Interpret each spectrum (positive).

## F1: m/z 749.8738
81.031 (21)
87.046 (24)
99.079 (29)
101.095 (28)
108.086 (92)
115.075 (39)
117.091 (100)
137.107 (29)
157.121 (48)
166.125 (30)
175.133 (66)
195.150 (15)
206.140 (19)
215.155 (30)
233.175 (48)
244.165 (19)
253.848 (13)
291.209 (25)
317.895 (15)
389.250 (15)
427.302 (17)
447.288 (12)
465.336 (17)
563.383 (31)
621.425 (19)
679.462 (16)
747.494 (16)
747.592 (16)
By mass alone: 137.107 C8H13N2+, 117.091 C6H13O2+, 115.075 C6H11O2+. RT 9.3 min.

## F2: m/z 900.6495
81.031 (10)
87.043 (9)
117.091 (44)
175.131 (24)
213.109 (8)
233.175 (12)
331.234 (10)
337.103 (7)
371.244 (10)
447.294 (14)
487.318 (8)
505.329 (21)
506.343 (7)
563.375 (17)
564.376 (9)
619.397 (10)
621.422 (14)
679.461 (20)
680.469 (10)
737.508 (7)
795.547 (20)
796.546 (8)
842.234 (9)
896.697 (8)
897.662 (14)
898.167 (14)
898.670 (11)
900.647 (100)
By mass alone: 117.091 C6H13O2+, 87.043 C4H7O2+. RT 9.3 min.

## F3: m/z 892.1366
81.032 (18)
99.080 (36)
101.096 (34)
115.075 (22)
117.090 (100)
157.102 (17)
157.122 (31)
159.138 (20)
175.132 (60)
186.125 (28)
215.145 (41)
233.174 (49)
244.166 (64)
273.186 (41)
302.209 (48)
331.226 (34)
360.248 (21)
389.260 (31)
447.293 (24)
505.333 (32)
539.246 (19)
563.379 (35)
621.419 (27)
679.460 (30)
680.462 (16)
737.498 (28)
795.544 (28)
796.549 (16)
By mass alone: 159.138 C9H19O2+, 157.122 C9H17O2+. RT 9.3 min.

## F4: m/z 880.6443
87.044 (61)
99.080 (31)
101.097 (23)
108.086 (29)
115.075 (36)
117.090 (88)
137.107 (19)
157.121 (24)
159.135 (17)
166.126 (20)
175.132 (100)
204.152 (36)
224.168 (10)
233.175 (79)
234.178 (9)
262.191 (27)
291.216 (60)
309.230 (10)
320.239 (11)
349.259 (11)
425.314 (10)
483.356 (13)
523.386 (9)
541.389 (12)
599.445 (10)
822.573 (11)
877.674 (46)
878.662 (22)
By mass alone: 137.107 C8H13N2+, 87.044 C4H7O2+. RT 9.3 min.

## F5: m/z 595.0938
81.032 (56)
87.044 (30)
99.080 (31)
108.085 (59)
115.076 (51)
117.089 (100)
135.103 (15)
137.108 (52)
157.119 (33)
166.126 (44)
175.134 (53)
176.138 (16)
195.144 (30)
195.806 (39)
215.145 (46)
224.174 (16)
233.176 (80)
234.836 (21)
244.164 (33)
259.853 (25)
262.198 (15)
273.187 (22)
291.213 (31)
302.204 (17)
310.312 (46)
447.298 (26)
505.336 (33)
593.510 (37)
By mass alone: 137.108 C8H13N2+, 115.076 C6H11O2+, 87.044 C4H7O2+. RT 9.3 min.

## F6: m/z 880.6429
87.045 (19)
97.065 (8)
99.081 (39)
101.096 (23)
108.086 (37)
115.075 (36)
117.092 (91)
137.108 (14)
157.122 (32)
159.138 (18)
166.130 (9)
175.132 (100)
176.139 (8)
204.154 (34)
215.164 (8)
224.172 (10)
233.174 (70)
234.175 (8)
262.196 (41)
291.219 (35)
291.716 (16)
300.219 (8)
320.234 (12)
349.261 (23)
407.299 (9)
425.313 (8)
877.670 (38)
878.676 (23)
By mass alone: 159.138 C9H19O2+, 157.122 C9H17O2+, 117.092 C6H13O2+, 99.081 C6H11O+. RT 9.4 min.

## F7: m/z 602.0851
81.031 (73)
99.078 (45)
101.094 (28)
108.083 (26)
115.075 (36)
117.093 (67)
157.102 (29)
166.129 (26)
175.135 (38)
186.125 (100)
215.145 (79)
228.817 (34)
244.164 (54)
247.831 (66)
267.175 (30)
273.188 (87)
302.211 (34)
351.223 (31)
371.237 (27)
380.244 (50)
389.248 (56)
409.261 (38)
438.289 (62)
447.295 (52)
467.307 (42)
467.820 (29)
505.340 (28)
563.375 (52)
By mass alone: 115.075 C6H11O2+. RT 9.4 min.

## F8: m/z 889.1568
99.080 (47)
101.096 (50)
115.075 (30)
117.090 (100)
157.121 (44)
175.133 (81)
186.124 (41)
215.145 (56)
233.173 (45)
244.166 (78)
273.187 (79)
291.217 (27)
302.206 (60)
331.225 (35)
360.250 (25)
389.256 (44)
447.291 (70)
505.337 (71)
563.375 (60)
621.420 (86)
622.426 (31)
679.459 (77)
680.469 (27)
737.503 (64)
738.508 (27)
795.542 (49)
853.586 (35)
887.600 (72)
By mass alone: 115.075 C6H11O2+, 101.096 C6H13O+. RT 9.4 min.

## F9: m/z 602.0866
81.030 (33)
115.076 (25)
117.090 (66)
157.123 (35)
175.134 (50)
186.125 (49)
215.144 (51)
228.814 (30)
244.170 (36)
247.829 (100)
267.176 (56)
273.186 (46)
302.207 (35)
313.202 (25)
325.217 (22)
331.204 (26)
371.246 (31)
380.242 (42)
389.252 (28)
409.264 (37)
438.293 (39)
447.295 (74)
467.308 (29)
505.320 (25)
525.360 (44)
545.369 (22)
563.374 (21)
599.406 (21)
By mass alone: 115.076 C6H11O2+. RT 9.4 min.

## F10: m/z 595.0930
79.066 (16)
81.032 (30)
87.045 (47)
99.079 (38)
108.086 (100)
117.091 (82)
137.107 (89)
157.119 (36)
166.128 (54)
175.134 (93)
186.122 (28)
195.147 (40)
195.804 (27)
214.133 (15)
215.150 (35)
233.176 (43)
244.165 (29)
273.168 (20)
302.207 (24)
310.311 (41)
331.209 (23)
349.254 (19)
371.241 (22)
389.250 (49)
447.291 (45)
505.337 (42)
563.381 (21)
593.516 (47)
By mass alone: 137.107 C8H13N2+, 117.091 C6H13O2+, 87.045 C4H7O2+. RT 9.4 min.

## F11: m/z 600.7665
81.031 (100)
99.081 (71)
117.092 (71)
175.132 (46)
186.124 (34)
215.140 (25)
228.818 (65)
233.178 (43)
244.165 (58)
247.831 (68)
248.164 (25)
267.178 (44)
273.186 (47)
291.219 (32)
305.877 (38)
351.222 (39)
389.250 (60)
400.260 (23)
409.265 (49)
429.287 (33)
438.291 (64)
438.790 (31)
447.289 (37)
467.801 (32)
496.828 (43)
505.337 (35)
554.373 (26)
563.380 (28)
By mass alone: 117.092 C6H13O2+, 99.081 C6H11O+. RT 9.4 min.

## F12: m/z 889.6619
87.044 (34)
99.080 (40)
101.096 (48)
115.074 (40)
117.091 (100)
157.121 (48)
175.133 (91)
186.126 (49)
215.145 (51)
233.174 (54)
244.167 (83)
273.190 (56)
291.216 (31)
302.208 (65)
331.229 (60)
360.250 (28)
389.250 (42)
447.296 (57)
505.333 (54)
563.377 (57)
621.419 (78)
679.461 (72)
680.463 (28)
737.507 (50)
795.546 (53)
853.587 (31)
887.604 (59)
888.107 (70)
By mass alone: 87.044 C4H7O2+. RT 9.4 min.

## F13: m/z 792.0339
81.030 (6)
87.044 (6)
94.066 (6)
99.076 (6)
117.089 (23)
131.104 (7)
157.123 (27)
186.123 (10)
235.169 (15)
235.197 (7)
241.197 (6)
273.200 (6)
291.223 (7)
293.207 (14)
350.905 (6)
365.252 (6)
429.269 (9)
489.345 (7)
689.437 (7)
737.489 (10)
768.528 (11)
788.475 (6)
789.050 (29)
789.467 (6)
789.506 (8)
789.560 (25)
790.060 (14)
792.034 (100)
By mass alone: 94.066 C6H8N+, 87.044 C4H7O2+. RT 9.4 min.

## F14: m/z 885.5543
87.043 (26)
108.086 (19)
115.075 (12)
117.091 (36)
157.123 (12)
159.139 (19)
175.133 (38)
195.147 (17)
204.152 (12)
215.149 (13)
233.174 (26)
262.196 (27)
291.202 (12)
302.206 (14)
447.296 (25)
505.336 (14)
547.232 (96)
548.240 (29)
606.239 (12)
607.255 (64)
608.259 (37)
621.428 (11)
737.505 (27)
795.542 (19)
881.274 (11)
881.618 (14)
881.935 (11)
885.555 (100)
Tentative composition C55H73N4O6+. RT 9.4 min.
Peak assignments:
- m/z 87.043 C4H7O2+
- m/z 115.075 C6H11O2+
- m/z 117.091 C6H13O2+
- m/z 157.123 C9H17O2+
- m/z 175.133 C9H19O3+
- m/z 215.149 C9H19N4O2+
- m/z 233.174 C12H25O4+
- m/z 291.202 C12H27N4O4+
- m/z 302.206 C14H28N3O4+
- m/z 447.296 C24H39N4O4+
- m/z 505.336 C27H45N4O5+
- m/z 547.232 C33H31N4O4+
- m/z 548.240 C35H34NO5+
- m/z 607.255 C35H35N4O6+
- m/z 608.259 C35H36N4O6+•
- m/z 737.505 C51H65N2O2+
- m/z 885.555 precursor
Possible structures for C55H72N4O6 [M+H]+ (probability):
- Pheophytin-b, C=Cc1c(C)c2cc3nc(c4c5[nH]c(cc6nc(cc1[nH]2)C(C=O)=C6CC)c(C)c5C(=O)C4C(=O)OC)C(CCC(=O)OCC=C(C)CCCC(C)CCCC(C)CCCC(C)C)C3C, p=7%
- C=CC1=C(C)C2=NC1=CC1=NC(=C(CC)C1=CO)C=c1[nH]c3c(c1C)C(=O)C(C(=O)OC)C=3C1=NC(=C2)C(C)C1CCC(=O)OCC=C(C)CCCC(C)CCCC(C)CCCC(C)C, p=3%
- none of these, p=90%

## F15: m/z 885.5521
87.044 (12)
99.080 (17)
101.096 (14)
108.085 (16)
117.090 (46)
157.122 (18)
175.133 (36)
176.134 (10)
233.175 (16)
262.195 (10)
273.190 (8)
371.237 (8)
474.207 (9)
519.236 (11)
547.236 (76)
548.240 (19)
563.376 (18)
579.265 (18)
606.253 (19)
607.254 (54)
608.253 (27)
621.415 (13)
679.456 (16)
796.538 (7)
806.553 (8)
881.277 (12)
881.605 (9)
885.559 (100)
By mass alone: 157.122 C9H17O2+, 101.096 C6H13O+, 87.044 C4H7O2+. RT 9.5 min.

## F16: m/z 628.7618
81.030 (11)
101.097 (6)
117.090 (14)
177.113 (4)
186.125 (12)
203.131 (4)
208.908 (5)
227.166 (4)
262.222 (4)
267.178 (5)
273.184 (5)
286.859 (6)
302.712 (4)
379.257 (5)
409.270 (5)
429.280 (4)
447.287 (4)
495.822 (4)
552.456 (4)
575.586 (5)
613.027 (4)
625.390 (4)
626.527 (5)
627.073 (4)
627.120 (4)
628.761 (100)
Likely inorganic or metal-containing ion. This scan alone may not settle the call. RT 9.5 min.

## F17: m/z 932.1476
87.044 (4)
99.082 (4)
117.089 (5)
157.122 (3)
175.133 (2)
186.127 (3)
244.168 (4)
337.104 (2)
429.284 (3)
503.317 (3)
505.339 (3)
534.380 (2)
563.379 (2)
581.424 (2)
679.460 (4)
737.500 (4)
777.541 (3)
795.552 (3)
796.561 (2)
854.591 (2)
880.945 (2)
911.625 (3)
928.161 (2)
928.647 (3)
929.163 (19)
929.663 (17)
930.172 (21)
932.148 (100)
By mass alone: 157.122 C9H17O2+, 87.044 C4H7O2+. RT 9.5 min.

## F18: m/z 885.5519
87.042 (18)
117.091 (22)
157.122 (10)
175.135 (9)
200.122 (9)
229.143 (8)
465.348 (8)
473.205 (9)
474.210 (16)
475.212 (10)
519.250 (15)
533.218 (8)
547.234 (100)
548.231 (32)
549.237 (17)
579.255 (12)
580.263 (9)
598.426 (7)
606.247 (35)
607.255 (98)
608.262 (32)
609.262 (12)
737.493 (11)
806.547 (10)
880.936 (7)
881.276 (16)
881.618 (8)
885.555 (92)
C55H73N4O6+; most likely C55H72N4O6 as [M+H]+. No structure assigned. Class: Tetrapyrroles and derivatives. RT 9.5 min.
Peak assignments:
- m/z 117.091 C6H13O2+
- m/z 157.122 C9H17O2+
- m/z 229.143 C12H21O4+
- m/z 473.205 C28H29N2O5+
- m/z 474.210 C35H26N2+•
- m/z 533.218 C32H29N4O4+
- m/z 547.234 C33H31N4O4+
- m/z 548.231 C34H32N2O5+•
- m/z 598.426 C40H56NO3+
- m/z 606.247 C35H34N4O6+•
- m/z 607.255 C35H35N4O6+
- m/z 608.262 C35H36N4O6+•
- m/z 737.493 C52H65O3+
- m/z 885.555 precursor
Possible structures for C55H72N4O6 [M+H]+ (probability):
- C=CC1=C(C)C2=NC1=CC1=NC(=C(CC)C1=CO)C=c1[nH]c3c(c1C)C(=O)C(C(=O)OC)C=3C1=NC(=C2)C(C)C1CCC(=O)OCC=C(C)CCCC(C)CCCC(C)CCCC(C)C, p=30%
- C=CC1=C(C)C2=NC1=CC1=NC(=CC3=NC4=C(C5=NC(=C2)C(C)C5CCC(=O)OCC=C(C)CCCC(C)CCCC(C)CCCC(C)C)C(O)(C(=O)OC)C(=O)C4=C3C)C(CC)=C1C, p=7%
- C=CC1=C2C=C3N=C(C=c4[nH]c5c(c4C)C(=O)C(C(=O)OC)C=5C4=NC(=CC(=N2)C1=CO)C(C)C4CCC(=O)OCC=C(C)CCCC(C)CCCC(C)CCCC(C)C)C(CC)=C3C, p=4%
- none of these, p=59%

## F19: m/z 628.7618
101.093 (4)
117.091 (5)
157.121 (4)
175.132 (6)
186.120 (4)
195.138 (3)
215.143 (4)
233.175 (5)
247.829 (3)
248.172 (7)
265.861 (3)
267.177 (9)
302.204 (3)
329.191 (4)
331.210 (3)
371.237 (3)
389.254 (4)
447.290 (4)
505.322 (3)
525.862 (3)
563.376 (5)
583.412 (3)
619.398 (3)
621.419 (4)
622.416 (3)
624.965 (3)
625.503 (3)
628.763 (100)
Likely inorganic or metal-containing ion. This scan alone may not settle the call. RT 9.5 min.

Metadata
Organism or sample type: Homo sapiens
Mass spectrometer: maXis
Preparation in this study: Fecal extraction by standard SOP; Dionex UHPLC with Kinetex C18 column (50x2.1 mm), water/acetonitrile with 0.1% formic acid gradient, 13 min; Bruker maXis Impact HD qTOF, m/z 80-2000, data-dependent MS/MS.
Material: feces
Data set: Danone fermentation study
Keywords: fecal, fermentation, fermented foods
Repository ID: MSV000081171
